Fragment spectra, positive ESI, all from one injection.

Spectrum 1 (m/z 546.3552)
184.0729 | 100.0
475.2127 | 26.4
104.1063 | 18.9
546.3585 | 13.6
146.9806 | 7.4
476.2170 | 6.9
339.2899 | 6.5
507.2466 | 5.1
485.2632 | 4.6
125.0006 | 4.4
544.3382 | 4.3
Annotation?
Likely the lipid LPC 20:3 (C28H52NO7P, [M+H]+). A better scan would help confirm this. Elutes at 7.1 min.
Annotated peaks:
  104.1063: C5H14NO+
  184.0729: C5H15NO4P+
  546.3585: C28H53NO7P+ precursor

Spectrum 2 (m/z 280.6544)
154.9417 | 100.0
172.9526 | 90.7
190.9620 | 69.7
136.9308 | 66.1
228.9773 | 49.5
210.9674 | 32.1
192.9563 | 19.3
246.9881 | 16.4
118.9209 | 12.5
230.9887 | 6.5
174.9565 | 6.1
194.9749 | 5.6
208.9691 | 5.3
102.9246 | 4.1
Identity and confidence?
Likely inorganic or metal-containing ion. Elutes at 7.1 min.

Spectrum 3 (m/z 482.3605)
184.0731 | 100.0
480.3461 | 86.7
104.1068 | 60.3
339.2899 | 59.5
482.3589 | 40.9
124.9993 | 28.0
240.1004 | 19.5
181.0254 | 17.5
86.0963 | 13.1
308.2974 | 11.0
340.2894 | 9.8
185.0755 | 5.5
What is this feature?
Likely the lipid LPC O-16:0 (C24H52NO6P, [M+H]+). Elutes at 7.2 min.
Annotated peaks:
  86.0963: C5H12N+
  104.1068: C5H14NO+
  124.9993: C2H6O4P+
  181.0254: C5H10O5P+
  184.0731: C5H15NO4P+
  482.3589: C24H53NO6P+ precursor

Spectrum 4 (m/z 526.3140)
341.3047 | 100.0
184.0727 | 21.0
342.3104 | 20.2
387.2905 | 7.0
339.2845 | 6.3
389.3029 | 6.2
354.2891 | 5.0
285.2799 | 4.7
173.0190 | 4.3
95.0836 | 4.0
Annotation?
A weak lead: LPS 18:0, C24H48NO9P, [M+H]+. Elutes at 7.4 min.
Annotated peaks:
  184.0727: C5H15NO4P+
  341.3047: C21H41O3+

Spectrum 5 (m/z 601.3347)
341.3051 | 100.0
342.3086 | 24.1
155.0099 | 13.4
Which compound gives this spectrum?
Likely the lipid LPI 18:0 (C27H53O12P, [M+H]+). Elutes at 7.4 min.
Annotated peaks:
  155.0099: C3H8O5P+
  341.3051: C21H41O3+

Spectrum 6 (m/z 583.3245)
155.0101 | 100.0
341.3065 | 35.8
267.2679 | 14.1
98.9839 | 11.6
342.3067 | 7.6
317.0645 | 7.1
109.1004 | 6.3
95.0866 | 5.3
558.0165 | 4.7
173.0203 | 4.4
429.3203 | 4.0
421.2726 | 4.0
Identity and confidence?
Likely the lipid LPI 18:0 (C27H53O12P, [M+H-H2O]+). Elutes at 7.4 min.
Annotated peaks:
  98.9839: H4O4P+
  109.1004: C8H13+
  155.0101: C3H8O5P+
  173.0203: C3H10O6P+
  267.2679: C18H35O+
  429.3203: C24H45O6+

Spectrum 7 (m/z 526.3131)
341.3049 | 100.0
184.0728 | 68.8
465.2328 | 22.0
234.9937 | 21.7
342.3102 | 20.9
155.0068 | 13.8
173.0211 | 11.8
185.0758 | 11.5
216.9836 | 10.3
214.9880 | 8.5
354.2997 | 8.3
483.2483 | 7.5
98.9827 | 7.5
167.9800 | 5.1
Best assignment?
A weak lead: LPS 18:0, C24H48NO9P, [M+H]+. Elutes at 7.6 min.
Annotated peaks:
  173.0211: C3H10O6P+
  184.0728: C5H15NO4P+
  341.3049: C21H41O3+
  354.2997: C21H40NO3+

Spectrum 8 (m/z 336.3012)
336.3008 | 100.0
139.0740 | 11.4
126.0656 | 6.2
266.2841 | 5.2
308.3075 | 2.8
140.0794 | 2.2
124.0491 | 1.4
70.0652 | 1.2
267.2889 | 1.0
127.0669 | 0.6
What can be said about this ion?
Ion C20H38N3O+, likely [M+H]+ of C20H37N3O; structure open. Elutes at 7.7 min.
Annotated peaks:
  70.0652: C4H8N+
  126.0656: C5H8N3O+
  139.0740: C6H9N3O+•
  266.2841: C18H36N+
  336.3008: C20H38N3O+ precursor

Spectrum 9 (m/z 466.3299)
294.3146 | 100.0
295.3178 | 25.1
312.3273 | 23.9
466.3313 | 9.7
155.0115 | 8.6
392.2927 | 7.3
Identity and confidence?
Ion C23H49NO6P+, likely [M+H]+ of C23H48NO6P; structure open. A better scan would help confirm this. Elutes at 7.8 min.
Annotated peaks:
  294.3146: C20H40N+
  392.2927: C20H43NO4P+
  466.3313: C23H49NO6P+ precursor

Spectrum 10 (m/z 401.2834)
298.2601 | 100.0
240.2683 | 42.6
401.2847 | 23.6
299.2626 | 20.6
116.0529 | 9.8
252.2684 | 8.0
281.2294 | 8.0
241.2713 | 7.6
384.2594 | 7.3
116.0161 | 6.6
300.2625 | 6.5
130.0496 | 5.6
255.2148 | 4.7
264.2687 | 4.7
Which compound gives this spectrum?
Ion C21H41N2O3S+, likely [M+H]+ of C21H40N2O3S; structure open. Elutes at 8.4 min.
Annotated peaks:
  116.0161: C4H6NOS+
  116.0529: C5H10NS+
  130.0496: C5H8NO3+
  240.2683: C16H34N+
  252.2684: C17H34N+
  264.2687: C18H34N+
  281.2294: C18H33S+
  401.2847: C21H41N2O3S+ precursor
Candidates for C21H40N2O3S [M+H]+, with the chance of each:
  CCCCCCCCCCCCCCCC1NC(C(=O)NCC(=O)O)CS1 (in silico) (0.18)
  something else (0.82)

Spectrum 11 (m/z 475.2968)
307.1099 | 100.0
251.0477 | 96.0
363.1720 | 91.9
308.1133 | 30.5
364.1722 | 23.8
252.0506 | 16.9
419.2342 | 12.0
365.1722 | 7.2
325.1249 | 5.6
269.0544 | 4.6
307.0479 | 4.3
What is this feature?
Ion C28H44O4P+, likely [M+H]+ of C28H43O4P; structure open. Elutes at 8.4 min.

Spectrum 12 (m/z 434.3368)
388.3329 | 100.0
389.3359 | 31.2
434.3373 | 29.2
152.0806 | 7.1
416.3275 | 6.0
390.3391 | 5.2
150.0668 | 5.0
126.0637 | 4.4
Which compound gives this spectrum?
Ion C25H44N3O3+, likely [M+H]+ of C25H43N3O3; structure open. Elutes at 8.4 min.

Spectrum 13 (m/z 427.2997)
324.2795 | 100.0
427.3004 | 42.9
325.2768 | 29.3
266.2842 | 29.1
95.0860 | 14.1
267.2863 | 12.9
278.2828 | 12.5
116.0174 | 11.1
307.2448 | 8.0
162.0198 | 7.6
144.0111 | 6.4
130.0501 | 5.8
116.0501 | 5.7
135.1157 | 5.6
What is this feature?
Best ion formula, uncertain: C23H43N2O3S+. A better scan would help confirm this. Elutes at 8.6 min.

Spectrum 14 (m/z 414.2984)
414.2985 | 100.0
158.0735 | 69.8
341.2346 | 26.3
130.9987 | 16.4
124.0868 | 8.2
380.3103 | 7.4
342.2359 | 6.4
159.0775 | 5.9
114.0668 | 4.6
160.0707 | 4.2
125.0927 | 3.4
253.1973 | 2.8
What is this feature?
Losses from the precursor: H2S to 380.3103. Low-mass fragments fit 124.0868 C6H10N3+. No formula scored well. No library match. Elutes at 8.6 min.

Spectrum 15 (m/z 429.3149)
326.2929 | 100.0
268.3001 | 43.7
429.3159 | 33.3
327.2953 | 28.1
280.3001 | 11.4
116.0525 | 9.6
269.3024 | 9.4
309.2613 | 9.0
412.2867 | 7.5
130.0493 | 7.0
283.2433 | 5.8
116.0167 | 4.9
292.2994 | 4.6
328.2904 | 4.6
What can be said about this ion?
Ion C23H45N2O3S+, likely [M+H]+ of C23H44N2O3S; structure open. Likely class: Carboxylic acids and derivatives. Elutes at 9.1 min.
Annotated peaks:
  116.0167: C4H6NOS+
  116.0525: C5H10NS+
  130.0493: C5H8NO3+
  268.3001: C18H38N+
  280.3001: C19H38N+
  292.2994: C20H38N+
  309.2613: C20H37S+
  412.2867: C23H42NO3S+
  429.3159: C23H45N2O3S+ precursor
Candidates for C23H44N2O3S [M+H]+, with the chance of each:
  CCCCCCCCCCCCCCCCCC1NC(C(=O)NCC(=O)O)CS1 (in silico) (0.10)
  CCCCCCCCC=CCCCCCCCCNC(CS)C(=O)NCC(=O)O (in silico) (0.07)
  something else (0.83)

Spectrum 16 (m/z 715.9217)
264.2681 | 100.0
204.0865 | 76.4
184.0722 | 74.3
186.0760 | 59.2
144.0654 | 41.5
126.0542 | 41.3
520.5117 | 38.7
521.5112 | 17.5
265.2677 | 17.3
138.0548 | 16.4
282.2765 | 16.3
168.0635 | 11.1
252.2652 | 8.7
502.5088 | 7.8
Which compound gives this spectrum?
Low-mass fragments fit 144.0654 C6H10NO3+, 138.0548 C7H8NO2+. No formula scored well. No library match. Elutes at 9.3 min.

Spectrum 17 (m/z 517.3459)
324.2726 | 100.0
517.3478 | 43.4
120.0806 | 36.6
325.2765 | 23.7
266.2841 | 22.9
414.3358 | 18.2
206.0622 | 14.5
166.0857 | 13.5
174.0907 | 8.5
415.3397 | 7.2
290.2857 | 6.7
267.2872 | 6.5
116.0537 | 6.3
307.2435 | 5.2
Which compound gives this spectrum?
Ion C30H49N2O3S+, likely [M+H]+ of C30H48N2O3S; structure open. Elutes at 9.5 min.

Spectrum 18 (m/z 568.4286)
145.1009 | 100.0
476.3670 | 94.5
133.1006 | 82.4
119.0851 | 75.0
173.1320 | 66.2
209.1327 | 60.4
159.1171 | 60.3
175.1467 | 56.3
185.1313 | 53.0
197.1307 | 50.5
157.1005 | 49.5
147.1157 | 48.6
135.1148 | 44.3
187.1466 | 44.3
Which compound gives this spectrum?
Low-mass fragments fit 173.1320 C13H17+, 157.1005 C12H13+, 145.1009 C11H13+, 133.1006 C10H13+, 119.0851 C9H11+. No formula scored well. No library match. Elutes at 9.7 min.

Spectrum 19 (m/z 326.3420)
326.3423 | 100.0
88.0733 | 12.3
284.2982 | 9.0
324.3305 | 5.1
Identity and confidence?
Best ion formula, uncertain: C21H44NO+. A better scan would help confirm this. Elutes at 9.7 min.

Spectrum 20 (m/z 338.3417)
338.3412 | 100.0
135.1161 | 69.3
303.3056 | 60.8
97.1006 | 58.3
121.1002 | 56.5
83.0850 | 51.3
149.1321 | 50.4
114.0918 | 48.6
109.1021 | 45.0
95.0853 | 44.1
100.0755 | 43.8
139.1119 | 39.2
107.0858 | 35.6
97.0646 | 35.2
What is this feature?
Ion C22H44NO+, likely [M+H]+ of C22H43NO; structure open. Elutes at 9.7 min.
Annotated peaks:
  83.0850: C6H11+
  95.0853: C7H11+
  97.0646: C6H9O+
  97.1006: C7H13+
  100.0755: C5H10NO+
  107.0858: C8H11+
  114.0918: C6H12NO+
  121.1002: C9H13+
  135.1161: C10H15+
  139.1119: C9H15O+
  149.1321: C11H17+
  338.3412: C22H44NO+ precursor

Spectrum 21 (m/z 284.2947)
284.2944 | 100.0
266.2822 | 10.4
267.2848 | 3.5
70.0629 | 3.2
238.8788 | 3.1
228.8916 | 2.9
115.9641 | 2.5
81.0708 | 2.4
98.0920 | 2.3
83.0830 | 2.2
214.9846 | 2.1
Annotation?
The ion is C18H38NO+. Elutes at 9.8 min.

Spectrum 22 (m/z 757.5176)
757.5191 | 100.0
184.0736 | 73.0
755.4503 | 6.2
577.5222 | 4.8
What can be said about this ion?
Best ion formula, uncertain: C41H75NO9P+. The selected precursor is its M+1 isotope peak. Elutes at 9.9 min.

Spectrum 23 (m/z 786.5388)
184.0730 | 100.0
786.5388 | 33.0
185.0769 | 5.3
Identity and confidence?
Best ion formula, uncertain: C44H78NNaO7P+. This ion alone may not settle the call. Elutes at 10.1 min.

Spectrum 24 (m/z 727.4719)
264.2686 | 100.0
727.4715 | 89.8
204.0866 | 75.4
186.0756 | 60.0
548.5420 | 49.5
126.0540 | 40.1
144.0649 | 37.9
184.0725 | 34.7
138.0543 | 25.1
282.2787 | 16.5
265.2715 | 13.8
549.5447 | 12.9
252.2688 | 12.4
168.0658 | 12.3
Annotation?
Low-mass fragments fit 144.0649 C6H10NO3+, 138.0543 C7H8NO2+. No formula scored well. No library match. Elutes at 10.1 min.

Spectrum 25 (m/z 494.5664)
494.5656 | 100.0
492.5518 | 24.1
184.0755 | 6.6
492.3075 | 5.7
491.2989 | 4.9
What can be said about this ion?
Best ion formula, uncertain: C34H72N+. Elutes at 10.2 min.

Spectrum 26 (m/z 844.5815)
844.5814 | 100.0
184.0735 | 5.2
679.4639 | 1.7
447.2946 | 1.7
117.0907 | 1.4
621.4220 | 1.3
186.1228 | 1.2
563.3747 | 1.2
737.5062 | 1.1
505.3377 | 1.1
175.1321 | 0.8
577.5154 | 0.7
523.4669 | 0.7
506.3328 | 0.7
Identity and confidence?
Best ion formula, uncertain: C47H84NNaO8P+. This ion alone may not settle the call. Elutes at 10.6 min.
Annotated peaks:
  117.0907: C6H13O2+
  175.1321: C9H19O3+
  523.4669: C31H64NaO4+
  621.4220: C34H63NaO6P+
  679.4639: C37H69NaO7P+
  844.5814: C47H84NNaO8P+ precursor

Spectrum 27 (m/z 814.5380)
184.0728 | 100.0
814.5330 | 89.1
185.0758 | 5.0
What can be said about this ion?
The ion is C47H77NO8P+. Likely class: Glycerophospholipids. A better scan would help confirm this. Elutes at 10.6 min.
Annotated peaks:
  184.0728: C5H15NO4P+
  814.5330: C47H77NO8P+ precursor

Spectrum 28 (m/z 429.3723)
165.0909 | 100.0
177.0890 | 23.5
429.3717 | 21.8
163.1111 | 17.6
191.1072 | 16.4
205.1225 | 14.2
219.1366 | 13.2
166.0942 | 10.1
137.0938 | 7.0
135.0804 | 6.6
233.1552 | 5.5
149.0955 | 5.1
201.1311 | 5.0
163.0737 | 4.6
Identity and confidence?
The ion is C29H49O2+. Likely class: Prenol lipids. A better scan would help confirm this. Elutes at 10.6 min.
Annotated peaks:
  135.0804: C9H11O+
  149.0955: C10H13O+
  163.1111: C11H15O+
  165.0909: C10H13O2+
  205.1225: C13H17O2+
  219.1366: C14H19O2+
  429.3717: C29H49O2+ precursor
Candidates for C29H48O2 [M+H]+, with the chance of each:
  C=C(C)CCCC(C)CCCC(C)CCCC1(C)CCc2c(C)c(O)c(C)c(C)c2O1 (0.30)
  C=C(C)C(CCC(C)CCCC(C)C)CCC1(C)CCc2c(C)c(O)c(C)c(C)c2O1 (0.03)
  something else (0.67)

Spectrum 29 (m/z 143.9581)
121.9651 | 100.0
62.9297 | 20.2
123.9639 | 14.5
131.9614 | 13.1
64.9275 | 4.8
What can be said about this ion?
Likely inorganic or metal-containing ion. Elutes at 11.3 min.

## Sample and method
Source given for the study: food metagenome
Instrument: maXis
Extract: ethanol-water
Material: food
Method: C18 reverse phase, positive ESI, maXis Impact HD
Project: GFOP - Food - Plate1-26;28
